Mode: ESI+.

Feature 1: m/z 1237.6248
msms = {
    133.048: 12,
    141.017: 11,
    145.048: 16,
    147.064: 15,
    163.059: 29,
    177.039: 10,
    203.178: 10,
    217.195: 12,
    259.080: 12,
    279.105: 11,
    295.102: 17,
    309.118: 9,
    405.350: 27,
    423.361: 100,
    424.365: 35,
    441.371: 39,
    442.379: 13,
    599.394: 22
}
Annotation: [M+H]+ of C59H96O27; a weak lead is CC1OC(OC2C(OC3C(OC4CCC5(C)C(CCC6(C)C5CC=C5C7CC(C)(C)CC(OC8OCC(O)C(O)C8OC8OC(CO)C(O)C(O)C8O)C7(C)CCC56C)C4(C)CO)OC(C(=O)O)C(O)C3O)OC(CO)C(O)C2O)C(O)C(O)C1O or something close to it. Confidence 0.52. Retention time: 321 s.
Peak assignments: m/z 133.048 C5H9O4+; m/z 141.017 C6H5O4+; m/z 145.048 C6H9O4+; m/z 147.064 C6H11O4+; m/z 163.059 C6H11O5+; m/z 177.039 C6H9O6+; m/z 203.178 C15H23+; m/z 217.195 C16H25+; m/z 259.080 C11H15O7+; m/z 279.105 C11H19O8+; m/z 295.102 C11H19O9+; m/z 405.350 C30H45+; m/z 423.361 C30H47O+; m/z 441.371 C30H49O2+; m/z 442.379 C30H50O2+•
Possible structures for C59H96O27 [M+H]+ (probability): CC1OC(OC2C(OC3C(C(=O)O)OC(OC4CCC5(C)C(CCC6(C)C5CCC57OCC8(CCC(C)(C)CC85)C(O)CC67C)C4(C)C)C(OC4OC(CO)C(OC5OC(CO)C(O)C5O)C(O)C4O)C3O)OC(CO)C(O)C2O)C(O)C(O)C1O, p=0.07; CC1OC(OC2C(OC3C(O)C(C(=O)O)OC(OC4CCC5(C)C(CCC6(C)C5CCC57OCC8(CCC(C)(C)CC85)C(O)CC67C)C4(C)C)C3OC3OC(CO)C(OC4OCC(O)C(O)C4O)C(O)C3O)OC(CO)C(O)C2O)C(O)C(O)C1O, p=0.06; CC1OC(OC2C(OC3C(OC4CCC5(C)C(CCC6(C)C5CC=C5C7CC(C)(C)CC(OC8OCC(O)C(O)C8OC8OC(CO)C(O)C(O)C8O)C7(C)CCC56C)C4(C)CO)OC(C(=O)O)C(O)C3O)OC(CO)C(O)C2O)C(O)C(O)C1O, p=0.04; none of these, p=0.83

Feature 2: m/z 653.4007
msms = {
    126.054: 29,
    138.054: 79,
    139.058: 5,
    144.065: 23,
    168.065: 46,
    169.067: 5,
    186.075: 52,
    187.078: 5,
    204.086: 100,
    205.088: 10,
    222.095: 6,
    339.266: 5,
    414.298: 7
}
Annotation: [M+H]+ of C34H56N2O10; a weak lead is CC(=O)NC1C(OC2CCC3(C)C(C2)CC(O)C2C3CCC3(C)C(C(C)CCC(=O)NCC(=O)O)CCC23)OC(CO)C(O)C1O or something close to it. Class: Steroids and steroid derivatives. Confidence 0.50. Retention time: 335 s.
Peak assignments: m/z 126.054 C6H8NO2+; m/z 138.054 C7H8NO2+; m/z 144.065 C6H10NO3+; m/z 168.065 C8H10NO3+; m/z 186.075 C8H12NO4+; m/z 204.086 C8H14NO5+; m/z 222.095 C8H16NO6+; m/z 339.266 C24H35O+; m/z 414.298 C26H40NO3+
Possible structures for C34H56N2O10 [M+H]+ (probability): CC(=O)NC1C(OC2CC3CC(O)CCC3(C)C3CCC4(C)C(C(C)CCC(=O)NCC(=O)O)CCC4C23)OC(CO)C(O)C1O, p=0.30; CC(=O)NC1C(OC2CCC3(C)C(C2)CC(O)C2C3CCC3(C)C(C(C)CCC(=O)NCC(=O)O)CCC23)OC(CO)C(O)C1O, p=0.20; none of these, p=0.50

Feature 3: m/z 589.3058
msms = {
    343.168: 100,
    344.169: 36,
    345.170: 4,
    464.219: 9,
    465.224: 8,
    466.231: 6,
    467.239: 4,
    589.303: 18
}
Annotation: [M+H]+ of C33H40N4O6; best candidate, uncertain: C=CC1=C(C)C(CC2=NC(=Cc3[nH]c(CC4NC(=O)C(C)=C4CC)c(C)c3CCC(=O)O)C(CCC(=O)O)=C2C)NC1=O. Class: Tetrapyrroles and derivatives. Confidence 0.59. Retention time: 325 s.
Peak assignments: m/z 343.168 C24H23O2+; m/z 465.224 C28H33O6+ (loss of C5H8N4); m/z 466.231 C26H32N3O5+ (loss of C7H9NO); m/z 589.303 C33H41N4O6+ (precursor)
Possible structures for C33H40N4O6 [M+H]+ (probability): C=CC1=C(C)C(CC2=NC(=Cc3[nH]c(CC4NC(=O)C(C)=C4CC)c(C)c3CCC(=O)O)C(CCC(=O)O)=C2C)NC1=O, p=0.59; none of these, p=0.41

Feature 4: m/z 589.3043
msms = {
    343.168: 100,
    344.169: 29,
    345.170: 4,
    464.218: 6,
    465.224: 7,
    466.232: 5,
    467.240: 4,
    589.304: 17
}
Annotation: [M+H]+ of C33H40N4O6; best candidate, uncertain: C=CC1=C(C)C(CC2=NC(=Cc3[nH]c(CC4NC(=O)C(C)=C4CC)c(C)c3CCC(=O)O)C(CCC(=O)O)=C2C)NC1=O. Class: Tetrapyrroles and derivatives. Confidence 0.59. Retention time: 324 s.
Peak assignments: m/z 343.168 C24H23O2+; m/z 465.224 C28H33O6+ (loss of C5H8N4); m/z 589.304 C33H41N4O6+ (precursor)
Possible structures for C33H40N4O6 [M+H]+ (probability): C=CC1=C(C)C(CC2=NC(=Cc3[nH]c(CC4NC(=O)C(C)=C4CC)c(C)c3CCC(=O)O)C(CCC(=O)O)=C2C)NC1=O, p=0.59; none of these, p=0.41

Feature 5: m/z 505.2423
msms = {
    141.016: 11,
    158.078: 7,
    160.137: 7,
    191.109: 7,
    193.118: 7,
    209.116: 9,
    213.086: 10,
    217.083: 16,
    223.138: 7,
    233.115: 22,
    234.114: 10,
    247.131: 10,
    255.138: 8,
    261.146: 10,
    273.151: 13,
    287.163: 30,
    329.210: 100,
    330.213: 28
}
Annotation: Best ion formula, uncertain: C27H37O9+. A better scan would help confirm this. Confidence 0.75. Retention time: 344 s.
Peak assignments: m/z 209.116 C12H17O3+; m/z 233.115 C14H17O3+; m/z 247.131 C15H19O3+; m/z 261.146 C16H21O3+; m/z 287.163 C18H23O3+; m/z 329.210 C21H29O3+ (loss of C6H8O6)

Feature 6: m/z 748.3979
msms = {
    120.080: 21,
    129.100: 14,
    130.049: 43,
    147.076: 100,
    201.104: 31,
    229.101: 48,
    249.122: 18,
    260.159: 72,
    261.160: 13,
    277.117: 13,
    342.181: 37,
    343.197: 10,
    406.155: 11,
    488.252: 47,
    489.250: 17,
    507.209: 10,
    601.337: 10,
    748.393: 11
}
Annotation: Small ions: 130.049 C5H8NO3+, 120.080 C8H10N+. Possible markers: 120.080 (phenylalanine immonium). Retention time: 351 s.

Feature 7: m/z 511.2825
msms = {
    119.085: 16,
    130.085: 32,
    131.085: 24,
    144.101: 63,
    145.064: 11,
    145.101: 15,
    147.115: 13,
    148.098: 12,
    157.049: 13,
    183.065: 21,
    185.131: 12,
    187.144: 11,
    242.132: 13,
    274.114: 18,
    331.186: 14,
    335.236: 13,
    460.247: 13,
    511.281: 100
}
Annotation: Best ion formula, uncertain: C26H43N2O6S+. A better scan would help confirm this. Confidence 0.73. Retention time: 345 s.
Peak assignments: m/z 119.085 C9H11+; m/z 130.085 C6H12NO2+; m/z 131.085 C10H11+; m/z 144.101 C7H14NO2+; m/z 145.064 C10H9O+; m/z 145.101 C11H13+; m/z 147.115 C11H15+; m/z 148.098 C9H12N2+•; m/z 157.049 C7H9O4+; m/z 183.065 C9H11O4+; m/z 185.131 C14H17+; m/z 187.144 C9H19N2O2+; m/z 274.114 C11H18N2O6+•; m/z 331.186 C15H27N2O6+ (loss of C11H16S); m/z 511.281 C26H43N2O6S+ (precursor)
Possible structures for C26H42N2O6S [M+H]+ (probability): Leukotriene d4 methyl ester, CCCCCC=CCC=CC=CC=CC(SCC(N)C(=O)NCC(=O)O)C(O)CCCC(=O)OC, p=0.25; none of these, p=0.75

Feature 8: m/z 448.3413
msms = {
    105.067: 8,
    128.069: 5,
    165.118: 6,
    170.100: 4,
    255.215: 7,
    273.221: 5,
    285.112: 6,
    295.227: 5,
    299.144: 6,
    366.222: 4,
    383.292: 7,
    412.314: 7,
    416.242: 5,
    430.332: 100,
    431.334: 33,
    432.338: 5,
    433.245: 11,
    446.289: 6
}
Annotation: The ion is C27H46NO4+. A better scan would help confirm this. Retention time: 318 s.

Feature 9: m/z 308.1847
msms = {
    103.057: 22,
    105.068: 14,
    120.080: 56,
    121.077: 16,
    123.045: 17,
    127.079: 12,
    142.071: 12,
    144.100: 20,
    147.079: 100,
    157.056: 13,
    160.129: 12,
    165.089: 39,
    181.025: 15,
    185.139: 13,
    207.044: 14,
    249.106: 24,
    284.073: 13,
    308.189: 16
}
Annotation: C17H26NO4+; most likely C17H25NO4 as [M+H]+. No structure assigned. Much of the strong signal is not assigned to this ion. Retention time: 302 s.

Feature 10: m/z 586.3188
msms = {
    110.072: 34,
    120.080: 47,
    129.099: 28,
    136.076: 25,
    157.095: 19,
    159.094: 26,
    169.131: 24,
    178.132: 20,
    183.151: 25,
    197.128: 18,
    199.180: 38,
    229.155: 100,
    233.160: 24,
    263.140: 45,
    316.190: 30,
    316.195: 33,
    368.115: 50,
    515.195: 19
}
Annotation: Small ions: 136.076 C8H10NO+, 120.080 C8H10N+. Possible markers: 136.076 (tyrosine immonium), 120.080 (phenylalanine immonium). Retention time: 313 s.

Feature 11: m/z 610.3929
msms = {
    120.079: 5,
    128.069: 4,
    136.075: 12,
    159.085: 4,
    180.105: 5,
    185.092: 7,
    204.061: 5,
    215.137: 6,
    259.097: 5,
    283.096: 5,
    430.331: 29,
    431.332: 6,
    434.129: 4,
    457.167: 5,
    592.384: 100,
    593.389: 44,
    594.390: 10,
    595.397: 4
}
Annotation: Best ion formula, uncertain: C33H56NO9+. Class: Steroids and steroid derivatives. Confidence 0.86. Retention time: 299 s.
Peak assignments: m/z 136.075 C8H10NO+; m/z 283.096 C17H15O4+; m/z 430.331 C27H44NO3+ (loss of C6H12O6); m/z 592.384 C33H54NO8+ (loss of H2O)

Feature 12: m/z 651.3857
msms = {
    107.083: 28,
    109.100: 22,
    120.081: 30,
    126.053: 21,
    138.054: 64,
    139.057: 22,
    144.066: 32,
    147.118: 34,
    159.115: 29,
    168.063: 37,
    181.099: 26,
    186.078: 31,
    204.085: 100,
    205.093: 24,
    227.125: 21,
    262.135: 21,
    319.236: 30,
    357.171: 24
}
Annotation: Small ions: 109.100 C8H13+. Retention time: 329 s.

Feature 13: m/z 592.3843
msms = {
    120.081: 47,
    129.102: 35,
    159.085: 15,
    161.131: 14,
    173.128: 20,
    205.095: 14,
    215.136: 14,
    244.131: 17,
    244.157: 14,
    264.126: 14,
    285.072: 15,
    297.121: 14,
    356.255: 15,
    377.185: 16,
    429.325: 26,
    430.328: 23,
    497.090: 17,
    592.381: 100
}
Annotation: Losses from the precursor: C6H10O5 to 430.328. Small ions: 161.131 C12H17+, 120.081 C8H10N+. Possible markers: 120.081 (phenylalanine immonium). Retention time: 313 s.

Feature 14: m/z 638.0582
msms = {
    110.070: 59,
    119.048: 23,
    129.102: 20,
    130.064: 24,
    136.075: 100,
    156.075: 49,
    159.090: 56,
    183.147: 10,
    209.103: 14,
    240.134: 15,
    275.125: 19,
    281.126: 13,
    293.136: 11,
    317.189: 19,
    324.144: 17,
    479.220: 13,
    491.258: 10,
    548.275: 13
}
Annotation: Small ions: 159.090 C10H11N2+, 156.075 C6H10N3O2+, 129.102 C6H13N2O+, 110.070 C5H8N3+. Possible markers: 159.090 (tryptophan immonium), 110.070 (histidine immonium). Retention time: 311 s.

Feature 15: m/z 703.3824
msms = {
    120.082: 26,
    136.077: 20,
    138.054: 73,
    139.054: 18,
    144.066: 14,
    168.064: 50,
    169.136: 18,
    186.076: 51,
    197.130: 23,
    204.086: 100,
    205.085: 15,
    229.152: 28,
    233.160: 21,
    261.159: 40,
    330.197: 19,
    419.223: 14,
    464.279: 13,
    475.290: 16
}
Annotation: [M+H]+ of C34H58N2O11S; a weak lead is CC(=O)NC1C(OC2CCC3(C)C(C2)CC(O)C2C3CCC3(C)C(C(C)CCC(=O)NCCS(=O)(=O)O)CCC23)OC(CO)C(O)C1O or something close to it. Class: Steroids and steroid derivatives. A better scan would help confirm this. Confidence 0.51. Retention time: 311 s.
Peak assignments: m/z 138.054 C7H8NO2+; m/z 144.066 C9H8N2+•; m/z 168.064 C8H10NO3+; m/z 186.076 C8H12NO4+; m/z 204.086 C8H14NO5+; m/z 205.085 C12H13O3+; m/z 229.152 C11H21N2O3+; m/z 261.159 C15H21N2O2+; m/z 464.279 C26H42NO4S+; m/z 475.290 C24H43O9+
Possible structures for C34H58N2O11S [M+H]+ (probability): CC(=O)NC1C(OC2CCC3(C)C(C2)CC(O)C2C3CCC3(C)C(C(C)CCC(=O)NCCS(=O)(=O)O)CCC23)OC(CO)C(O)C1O, p=0.32; CC(=O)NC1C(OC2CCC3(C)C(CCC4C3CC(O)C3(C)C(C(C)CCC(=O)NCCS(=O)(=O)O)CCC43)C2)OC(CO)C(O)C1O, p=0.09; CC(=O)NC1C(OC2CC3CC(O)CCC3(C)C3CCC4(C)C(C(C)CCC(=O)NCCS(=O)(=O)O)CCC4C23)OC(CO)C(O)C1O (in silico), p=0.05; none of these, p=0.54

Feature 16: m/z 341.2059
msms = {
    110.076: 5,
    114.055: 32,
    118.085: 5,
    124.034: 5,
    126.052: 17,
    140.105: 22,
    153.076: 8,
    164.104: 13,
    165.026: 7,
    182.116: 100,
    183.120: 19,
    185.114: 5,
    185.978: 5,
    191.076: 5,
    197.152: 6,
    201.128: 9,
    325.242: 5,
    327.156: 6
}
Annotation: Best ion formula, uncertain: C17H29N2O5+. Confidence 0.54. Retention time: 330 s.
Peak assignments: m/z 114.055 C5H8NO2+; m/z 118.085 C5H12NO2+; m/z 182.116 C10H16NO2+ (loss of C7H13NO3); m/z 197.152 C12H21O2+ (loss of C5H8N2O3)

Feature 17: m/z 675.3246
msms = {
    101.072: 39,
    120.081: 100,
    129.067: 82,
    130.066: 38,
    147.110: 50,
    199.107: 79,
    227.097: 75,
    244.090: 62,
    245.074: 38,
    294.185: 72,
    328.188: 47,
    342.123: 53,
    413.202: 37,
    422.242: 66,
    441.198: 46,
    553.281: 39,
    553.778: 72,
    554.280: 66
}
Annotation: Small ions: 120.081 C8H10N+. Possible markers: 120.081 (phenylalanine immonium). Retention time: 305 s.

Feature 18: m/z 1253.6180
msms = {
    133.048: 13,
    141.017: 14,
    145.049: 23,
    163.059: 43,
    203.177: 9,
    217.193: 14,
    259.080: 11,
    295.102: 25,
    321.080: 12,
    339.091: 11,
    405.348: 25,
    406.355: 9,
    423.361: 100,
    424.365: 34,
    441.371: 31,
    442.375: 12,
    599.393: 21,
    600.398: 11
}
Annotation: [M+H]+ of C59H96O28; a weak lead is CC1(C)CC(OC2OCC(O)C(O)C2OC2OC(CO)C(O)C(O)C2O)C2(C)CCC3(C)C(=CCC4C5(C)CCC(OC6OC(C(=O)O)C(O)C(O)C6OC6OC(CO)C(O)C(O)C6OC6OC(CO)C(O)C(O)C6O)C(C)(CO)C5CCC43C)C2C1 or something close to it. Confidence 0.51. Retention time: 316 s.
Peak assignments: m/z 133.048 C5H9O4+; m/z 141.017 C6H5O4+; m/z 145.049 C6H9O4+; m/z 163.059 C6H11O5+; m/z 203.177 C15H23+; m/z 217.193 C16H25+; m/z 259.080 C11H15O7+; m/z 295.102 C11H19O9+; m/z 321.080 C12H17O10+; m/z 339.091 C12H19O11+; m/z 405.348 C30H45+; m/z 423.361 C30H47O+; m/z 441.371 C30H49O2+

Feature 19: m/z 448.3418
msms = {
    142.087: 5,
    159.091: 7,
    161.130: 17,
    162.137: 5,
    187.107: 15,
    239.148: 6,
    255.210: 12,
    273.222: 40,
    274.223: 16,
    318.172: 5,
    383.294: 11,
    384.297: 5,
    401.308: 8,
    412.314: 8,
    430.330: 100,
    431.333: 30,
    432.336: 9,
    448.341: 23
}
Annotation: The ion is C27H46NO4+. Class: Steroids and steroid derivatives. A better scan would help confirm this. Confidence 0.96. Retention time: 312 s.
Peak assignments: m/z 255.210 C19H27+ (loss of C8H19NO4); m/z 273.222 C19H29O+ (loss of C8H17NO3); m/z 383.294 C26H39O2+ (loss of CH7NO2); m/z 430.330 C27H44NO3+ (loss of H2O); m/z 448.341 C27H46NO4+ (precursor)

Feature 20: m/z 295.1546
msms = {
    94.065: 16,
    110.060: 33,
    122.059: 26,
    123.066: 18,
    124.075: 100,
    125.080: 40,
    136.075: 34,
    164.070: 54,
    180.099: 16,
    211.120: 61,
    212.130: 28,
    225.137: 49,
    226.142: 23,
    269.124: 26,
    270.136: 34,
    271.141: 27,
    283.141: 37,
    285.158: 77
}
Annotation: Small ions: 94.065 C6H8N+. Retention time: 324 s.

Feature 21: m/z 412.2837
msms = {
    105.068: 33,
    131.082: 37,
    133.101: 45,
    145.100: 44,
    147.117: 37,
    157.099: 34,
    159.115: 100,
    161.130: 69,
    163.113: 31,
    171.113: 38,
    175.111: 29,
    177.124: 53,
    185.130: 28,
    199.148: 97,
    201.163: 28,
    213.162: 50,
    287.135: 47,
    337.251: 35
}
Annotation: C26H38NO3+; most likely C26H41NO5 as [M+H-2H2O]+. No structure assigned. Retention time: 337 s.

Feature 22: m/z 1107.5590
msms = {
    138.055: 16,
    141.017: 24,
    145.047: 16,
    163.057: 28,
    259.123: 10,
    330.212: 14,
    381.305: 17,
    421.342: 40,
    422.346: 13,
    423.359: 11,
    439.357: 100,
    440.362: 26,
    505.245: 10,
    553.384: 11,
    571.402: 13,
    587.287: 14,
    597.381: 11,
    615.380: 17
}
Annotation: [M+H]+ of C53H86O24; probably Soyasaponin A2, CC1(C)CC2C3=CCC4C5(C)CCC(OC6OC(C(=O)O)C(O)C(O)C6OC6OC(CO)C(O)C(O)C6O)C(C)(CO)C5CCC4(C)C3(C)CCC2(C)C(OC2OCC(O)C(OC3OC(CO)C(O)C(O)C3O)C2O)C1O or a near isomer. Retention time: 342 s.

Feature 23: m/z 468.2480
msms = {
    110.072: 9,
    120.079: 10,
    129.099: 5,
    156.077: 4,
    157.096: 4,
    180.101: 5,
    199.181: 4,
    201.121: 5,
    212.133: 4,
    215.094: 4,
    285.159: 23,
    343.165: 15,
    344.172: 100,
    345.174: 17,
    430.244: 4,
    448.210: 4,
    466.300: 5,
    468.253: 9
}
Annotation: Best ion formula, uncertain: C26H34N3O5+. May be an in-source fragment. Confidence 0.84. Retention time: 300 s.
Peak assignments: m/z 157.096 C7H13N2O2+; m/z 180.101 C10H14NO2+; m/z 201.121 C9H17N2O3+; m/z 285.159 C17H21N2O2+ (loss of C9H13NO3); m/z 344.172 C19H24N2O4+•

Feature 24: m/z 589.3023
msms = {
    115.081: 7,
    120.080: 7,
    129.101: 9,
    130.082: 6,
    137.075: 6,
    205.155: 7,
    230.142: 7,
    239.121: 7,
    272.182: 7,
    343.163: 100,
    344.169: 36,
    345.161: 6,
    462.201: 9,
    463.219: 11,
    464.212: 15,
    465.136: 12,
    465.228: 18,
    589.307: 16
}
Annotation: [M+H]+ of C33H40N4O6; best candidate, uncertain: C=CC1=C(C)C(CC2=NC(=Cc3[nH]c(CC4NC(=O)C(C)=C4CC)c(C)c3CCC(=O)O)C(CCC(=O)O)=C2C)NC1=O. Class: Tetrapyrroles and derivatives. Confidence 0.54. Retention time: 332 s.
Peak assignments: m/z 120.080 C8H10N+; m/z 129.101 C6H13N2O+; m/z 239.121 C8H19N2O6+; m/z 343.163 C19H23N2O4+; m/z 463.219 C27H31N2O5+ (loss of C6H10N2O)
Possible structures for C33H40N4O6 [M+H]+ (probability): C=CC1=C(C)C(CC2=NC(=Cc3[nH]c(CC4NC(=O)C(C)=C4CC)c(C)c3CCC(=O)O)C(CCC(=O)O)=C2C)NC1=O, p=0.54; C=CC1=C(C)C(=O)NC1CC1=NC(=Cc2[nH]c(CC3NC(=O)C(CC)=C3C)c(C)c2CCC(=O)O)C(CCC(=O)O)=C1C, p=0.03; none of these, p=0.43

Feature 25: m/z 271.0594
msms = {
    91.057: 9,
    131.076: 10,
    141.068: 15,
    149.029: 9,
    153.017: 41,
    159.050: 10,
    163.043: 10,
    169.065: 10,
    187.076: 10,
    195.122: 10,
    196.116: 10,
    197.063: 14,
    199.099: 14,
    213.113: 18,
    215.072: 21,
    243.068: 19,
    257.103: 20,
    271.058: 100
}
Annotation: The ion is C15H11O5+. Retention time: 350 s.

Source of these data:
Organisms in the study include: Homo sapiens, Rattus norvegicus
Mass spectrometer: maXis
Preparation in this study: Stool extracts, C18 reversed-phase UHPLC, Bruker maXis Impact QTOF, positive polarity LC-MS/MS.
Material: stool
Method: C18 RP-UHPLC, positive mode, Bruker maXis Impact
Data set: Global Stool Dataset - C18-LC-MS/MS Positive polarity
